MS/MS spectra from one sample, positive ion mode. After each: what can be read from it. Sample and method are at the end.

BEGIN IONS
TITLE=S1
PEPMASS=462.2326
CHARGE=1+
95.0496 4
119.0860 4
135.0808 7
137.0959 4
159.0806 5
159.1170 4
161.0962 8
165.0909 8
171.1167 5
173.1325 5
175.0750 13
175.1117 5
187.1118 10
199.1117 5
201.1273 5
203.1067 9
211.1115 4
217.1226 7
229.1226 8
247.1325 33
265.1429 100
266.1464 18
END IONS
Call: C21H36NO10+; most likely C21H32O10 as [M+NH4]+. No structure assigned. Elutes at 1.9 min.

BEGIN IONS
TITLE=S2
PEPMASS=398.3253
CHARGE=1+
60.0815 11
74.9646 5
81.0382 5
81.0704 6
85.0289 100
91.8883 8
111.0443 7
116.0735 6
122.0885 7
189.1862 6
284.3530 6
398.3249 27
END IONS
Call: Best ion formula, uncertain: C23H44NO4+. Likely class: Fatty Acyls. Elutes at 5.1 min.
Annotated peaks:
  398.3249 C23H44NO4+ (precursor)
  189.1862 C11H25O2+
  111.0443 C6H7O2+
  85.0289 C4H5O2+
  81.0704 C6H9+
  60.0815 C3H10N+

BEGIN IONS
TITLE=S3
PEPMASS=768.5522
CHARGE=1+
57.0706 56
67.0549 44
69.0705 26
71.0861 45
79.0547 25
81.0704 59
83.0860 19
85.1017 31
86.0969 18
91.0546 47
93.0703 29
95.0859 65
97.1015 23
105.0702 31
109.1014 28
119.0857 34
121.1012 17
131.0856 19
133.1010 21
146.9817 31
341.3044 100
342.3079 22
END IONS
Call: The ion is C43H79NO8P+. Elutes at 8.2 min.
Annotated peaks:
  133.1010 C10H13+
  131.0856 C10H11+
  121.1012 C9H13+
  119.0857 C9H11+
  109.1014 C8H13+
  105.0702 C8H9+
  97.1015 C7H13+
  95.0859 C7H11+
  93.0703 C7H9+
  91.0546 C7H7+
  86.0969 C5H12N+
  85.1017 C6H13+
  83.0860 C6H11+
  81.0704 C6H9+
  79.0547 C6H7+
  71.0861 C5H11+
  69.0705 C5H9+
  67.0549 C5H7+
  57.0706 C4H9+

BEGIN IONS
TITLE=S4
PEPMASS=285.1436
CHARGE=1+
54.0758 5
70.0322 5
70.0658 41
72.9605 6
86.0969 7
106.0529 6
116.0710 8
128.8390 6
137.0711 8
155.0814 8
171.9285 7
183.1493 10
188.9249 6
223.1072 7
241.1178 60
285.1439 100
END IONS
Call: Low-mass fragments fit 137.0711 C7H9N2O+, 116.0710 C5H10NO2+, 86.0969 C5H12N+. Elutes at 0.6 min.

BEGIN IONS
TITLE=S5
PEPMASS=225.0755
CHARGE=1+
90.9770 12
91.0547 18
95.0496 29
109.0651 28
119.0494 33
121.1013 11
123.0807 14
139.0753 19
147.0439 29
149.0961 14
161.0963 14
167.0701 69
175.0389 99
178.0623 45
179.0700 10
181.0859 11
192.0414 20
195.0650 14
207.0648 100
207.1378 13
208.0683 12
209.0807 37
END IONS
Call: [M+H]+ of C11H12O5; a weak lead is Sinapic acid, COc1cc(C=CC(=O)O)cc(OC)c1O or something close to it. Elutes at 2.2 min.
Structure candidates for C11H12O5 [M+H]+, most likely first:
  Sinapic acid, COc1cc(C=CC(=O)O)cc(OC)c1O (0.26)
  not listed (0.74)
Annotated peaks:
  207.0648 C11H11O4+ (H2O lost)
  195.0650 C10H11O4+ (CH2O lost)
  192.0414 C10H8O4+•
  181.0859 C10H13O3+ (CO2 lost)
  179.0700 C10H11O3+ (CH2O2 lost)
  178.0623 C10H10O3+•
  175.0389 C10H7O3+ (CH6O2 lost)
  167.0701 C9H11O3+ (C2H2O2 lost)
  147.0439 C9H7O2+ (C2H6O3 lost)
  139.0753 C8H11O2+ (C3H2O3 lost)
  123.0807 C8H11O+
  119.0494 C8H7O+
  109.0651 C7H9O+
  95.0496 C6H7O+
  91.0547 C7H7+

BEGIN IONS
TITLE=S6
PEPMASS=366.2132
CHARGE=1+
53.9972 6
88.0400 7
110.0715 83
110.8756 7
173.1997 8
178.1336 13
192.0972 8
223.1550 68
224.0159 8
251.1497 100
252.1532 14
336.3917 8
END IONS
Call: The ion is C17H28N5O4+. Likely class: Carboxylic acids and derivatives. Elutes at 1.1 min.
Annotated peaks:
  223.1550 C11H19N4O+
  178.1336 C10H16N3+
  110.0715 C5H8N3+
  88.0400 C3H6NO2+
  53.9972 C2NO+

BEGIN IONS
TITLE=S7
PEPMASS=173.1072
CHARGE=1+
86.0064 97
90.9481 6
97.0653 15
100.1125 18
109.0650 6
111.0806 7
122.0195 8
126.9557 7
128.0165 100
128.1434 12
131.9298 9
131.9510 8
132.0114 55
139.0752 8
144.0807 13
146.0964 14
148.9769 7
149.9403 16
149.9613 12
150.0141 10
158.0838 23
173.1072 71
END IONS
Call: Best ion formula, uncertain: C11H13N2+. May be an in-source fragment. Some main peaks are unassigned, so the spectrum may be mixed. Elutes at 1.3 min.

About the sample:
Sample origin: Homo sapiens
Instrument: Q Exactive
Study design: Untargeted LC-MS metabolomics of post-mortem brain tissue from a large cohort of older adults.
This injection: material: brain tissue
Data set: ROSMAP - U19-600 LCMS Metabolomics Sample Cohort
